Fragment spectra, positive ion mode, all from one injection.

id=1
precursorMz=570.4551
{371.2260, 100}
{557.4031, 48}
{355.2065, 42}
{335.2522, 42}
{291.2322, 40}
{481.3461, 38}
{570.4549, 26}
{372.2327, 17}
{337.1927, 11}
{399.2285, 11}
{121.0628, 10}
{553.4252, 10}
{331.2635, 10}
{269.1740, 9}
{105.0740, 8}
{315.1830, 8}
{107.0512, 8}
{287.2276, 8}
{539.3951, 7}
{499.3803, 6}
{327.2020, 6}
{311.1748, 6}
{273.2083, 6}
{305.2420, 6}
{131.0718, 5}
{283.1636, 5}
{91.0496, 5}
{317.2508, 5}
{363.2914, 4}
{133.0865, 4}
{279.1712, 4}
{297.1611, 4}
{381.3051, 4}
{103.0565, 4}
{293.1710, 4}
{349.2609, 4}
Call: Tentative composition C29H64NO9+. A better scan would help confirm this. It comes off at 1700 s.

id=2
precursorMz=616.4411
{399.2359, 100} [C21H35O7+]
{601.4261, 88}
{291.2301, 77} [C19H31O2+]
{525.3737, 76} [C30H53O7+ loss of C3H9NO2]
{602.4361, 23}
{526.3782, 23}
{121.0633, 18} [C8H9O+]
{400.2375, 18}
{415.2491, 18}
{616.4460, 16} [C33H62NO9+ (precursor)]
{313.1982, 14} [C17H29O5+]
{335.2547, 13} [C21H35O3+]
{467.3322, 11} [C27H47O6+]
{292.2286, 10} [C18H30NO2+]
{331.2602, 9} [C22H35O2+]
{273.2163, 9}
{135.0790, 8} [C9H11O+]
{293.1679, 7}
{341.1951, 7} [C18H29O6+]
{105.0674, 7}
{583.4142, 7}
{133.0879, 6}
{91.0510, 6}
{147.0867, 6}
{317.2492, 6} [C21H33O2+]
{381.2212, 6}
{107.0770, 6}
{614.4803, 6}
{131.0716, 5}
{379.2832, 5} [C23H39O4+]
{289.2423, 5}
{439.3323, 5}
{475.2932, 5} [C24H43O9+]
{323.1805, 5}
{359.2026, 4} [C18H31O7+]
{543.3824, 4}
Call: Tentative composition C33H62NO9+. It comes off at 1700 s.

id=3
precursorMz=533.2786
{533.2779, 100} [C35H37N2O3+ (precursor)]
{433.1529, 44} [C28H21N2O3+]
{291.2301, 29}
{311.1831, 14}
{434.1556, 14}
{292.2321, 11}
{419.1476, 8}
{513.3742, 7}
{121.0637, 7} [C8H9O+]
{331.2596, 6}
{133.0852, 5}
{312.1850, 4}
{514.3809, 4}
{477.2126, 3} [C31H29N2O3+ loss of C4H8]
{437.3229, 3}
{293.1749, 3}
{447.1635, 3} [C29H23N2O3+ loss of C6H14]
{287.2347, 3}
{420.1501, 3}
{119.0735, 3}
{91.0502, 3} [C2H7N2O2+]
{405.1338, 3}
{135.0824, 3}
{435.1601, 2}
{107.0523, 2}
{105.0676, 2} [C8H9+]
{530.4055, 2}
{437.1222, 2}
{332.2675, 2}
{131.0716, 2}
{438.3235, 2}
{147.0810, 2} [C10H11O+]
{335.2520, 2}
{406.1414, 2}
{118.0772, 1}
{515.3762, 1}
Call: [M+H]+ of C35H36N2O3; probably 2-Anilino-3-methyl-6-(dibutylamino)fluoran, CCCCN(CCCC)c1ccc2c(c1)Oc1cc(C)c(Nc3ccccc3)cc1C21OC(=O)c2ccccc21 or a near isomer. Class: Benzopyrans. It comes off at 1705 s.
Possible structures for C35H36N2O3 [M+H]+ (probability): 2-Anilino-3-methyl-6-(dibutylamino)fluoran, CCCCN(CCCC)c1ccc2c(c1)Oc1cc(C)c(Nc3ccccc3)cc1C21OC(=O)c2ccccc21: 0.41; other: 0.59

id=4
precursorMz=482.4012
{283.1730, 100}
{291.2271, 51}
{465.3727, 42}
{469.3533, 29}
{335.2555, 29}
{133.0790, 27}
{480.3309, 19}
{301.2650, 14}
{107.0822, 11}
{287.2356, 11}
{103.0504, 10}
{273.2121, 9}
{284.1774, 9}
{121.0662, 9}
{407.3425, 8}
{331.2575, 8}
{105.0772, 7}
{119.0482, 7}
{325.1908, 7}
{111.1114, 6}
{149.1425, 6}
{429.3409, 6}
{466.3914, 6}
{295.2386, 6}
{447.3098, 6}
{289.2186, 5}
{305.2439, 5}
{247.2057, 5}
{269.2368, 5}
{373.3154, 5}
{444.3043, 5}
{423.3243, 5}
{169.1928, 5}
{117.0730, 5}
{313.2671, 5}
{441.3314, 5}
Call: Tentative composition C25H56NO7+. A better scan would help confirm this. It comes off at 1707 s.

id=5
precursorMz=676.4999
{676.4952, 100} [C36H70NO10+ (precursor)]
{659.4678, 31} [C36H67O10+ loss of NH3]
{525.3749, 29}
{291.2287, 22} [C19H31O2+]
{399.2368, 16}
{660.4721, 14}
{526.3805, 11}
{583.4203, 8} [C33H59O8+ loss of C3H11NO2]
{313.1986, 7} [C17H29O5+]
{335.2543, 5} [C21H35O3+]
{292.2334, 5}
{661.4724, 5}
{121.0628, 4} [C8H9O+]
{400.2394, 4}
{131.0677, 4}
{133.0787, 3}
{273.2154, 3}
{584.4178, 3}
{317.2410, 3}
{323.1861, 3}
{331.2612, 3} [C22H35O2+]
{543.3925, 3} [C30H55O8+]
{105.0661, 2}
{287.2342, 2} [C20H31O+]
{379.2801, 2}
{305.2441, 2} [C20H33O2+]
{381.2343, 2}
{601.4271, 2} [C33H61O9+ loss of C3H9NO]
{349.2692, 2} [C22H37O3+]
{485.3499, 2} [C27H49O7+]
{443.2630, 2}
{467.3352, 2}
{119.0835, 2} [C9H11+]
{439.3426, 2} [C26H47O5+]
{293.1720, 2} [C17H25O4+]
{527.3804, 2}
Call: Tentative composition C36H70NO10+. It comes off at 1718 s.

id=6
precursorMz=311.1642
{311.1630, 100} [C20H23O3+ (precursor)]
{135.0432, 39} [C8H7O2+]
{105.0709, 30} [C8H9+]
{266.1341, 10}
{141.0140, 9}
{103.9344, 7}
{309.1550, 6}
{124.0807, 6}
{250.9139, 6}
{136.0332, 5}
{275.2118, 4}
{191.7866, 1}
Call: Likely formula C20H22O3 ([M+H]+, ion C20H23O3+). It comes off at 1728 s.
Possible structures for C20H22O3 [M+H]+ (probability): Avobenzone, COc1ccc(C(=O)CC(=O)c2ccc(C(C)(C)C)cc2)cc1: 0.36; other: 0.64

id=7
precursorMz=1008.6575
{1008.6541, 100} [C51H90N7O13+ (precursor)]
{342.2191, 17}
{455.3062, 16}
{324.2146, 14}
{685.4477, 14}
{441.2701, 13}
{328.1852, 13}
{437.2988, 9}
{568.3915, 6}
{456.3080, 6}
{686.4504, 6}
{343.2349, 5}
{325.2146, 4}
{442.2753, 4}
{395.2612, 4}
{326.2399, 4}
{990.6319, 4}
{296.2108, 4} [C19H26N3+]
{329.1901, 3}
{438.2988, 3}
{427.3097, 3}
{396.2546, 3}
{569.3922, 3}
{360.2118, 3}
{554.3542, 3}
{667.4468, 2}
{283.1872, 2}
{459.2788, 2}
{550.3826, 2}
{540.3989, 2}
{991.6414, 2}
{311.1952, 2}
{130.0482, 2}
{297.1876, 2}
{413.2716, 2}
{314.2267, 2} [C13H28N7O2+]
Call: Likely formula C51H89N7O13 ([M+H]+, ion C51H90N7O13+). It comes off at 1732 s.
Possible structures for C51H89N7O13 [M+H]+ (probability): Surfactin A, CC(C)CCCCCCCC1CC(=O)NC(CCC(=O)O)C(=O)NC(CC(C)C)C(=O)NC(CC(C)C)C(=O)NC(C(C)C)C(=O)NC(CC(=O)O)C(=O)NC(CC(C)C)C(=O)NC(CC(C)C)C(=O)O1: 0.09; CCC(C)C1NC(=O)C(CC(C)C)NC(=O)C(CC(=O)O)NC(=O)C(C(C)C)NC(=O)C(CC(C)C)NC(=O)C(CC(C)C)NC(=O)C(CCC(=O)O)NC(=O)CC(CCCCCCCC(C)C)OC1=O: 0.03; other: 0.88

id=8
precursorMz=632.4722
{632.4689, 100} [C34H66NO9+ (precursor)]
{615.4413, 66} [C34H63O9+ loss of NH3]
{481.3490, 51}
{355.2107, 50}
{335.2550, 37} [C21H35O3+]
{616.4469, 27}
{291.2297, 26} [C19H31O2+]
{269.1719, 17} [C15H25O4+]
{539.3908, 17} [C31H55O7+ loss of C3H11NO2]
{482.3512, 16}
{337.1999, 16} [C19H29O5+]
{121.0646, 12} [C8H9O+]
{356.2139, 12}
{331.2628, 10} [C22H35O2+]
{305.2435, 9} [C20H33O2+]
{336.2609, 9}
{317.2440, 7} [C21H33O2+]
{119.0749, 6}
{540.3917, 6}
{133.0818, 6}
{131.0691, 6} [C6H11O3+]
{287.2358, 6} [C20H31O+]
{617.4492, 6}
{292.2328, 5}
{105.0671, 5}
{399.2357, 5}
{423.3076, 5}
{332.2663, 4}
{91.0478, 4}
{273.2250, 4}
{483.3578, 4}
{499.3616, 4} [C28H51O7+]
{441.3177, 4} [C25H45O6+]
{557.4062, 4} [C31H57O8+ loss of C3H9NO]
{289.2369, 3} [C16H33O4+]
{293.1793, 3}
Call: Tentative composition C34H66NO9+. It comes off at 1733 s.

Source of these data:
Organism: Bacteria (unidentified marine isolate)
Mass spectrometer: micrOTOF-Q II
Study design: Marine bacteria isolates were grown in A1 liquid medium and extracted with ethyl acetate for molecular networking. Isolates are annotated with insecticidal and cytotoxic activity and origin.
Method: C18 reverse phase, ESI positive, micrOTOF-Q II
Material: bacterial culture extract
Medium: A1 liquid medium
Insecticidal activity class: C
Extract: ethyl acetate
Study: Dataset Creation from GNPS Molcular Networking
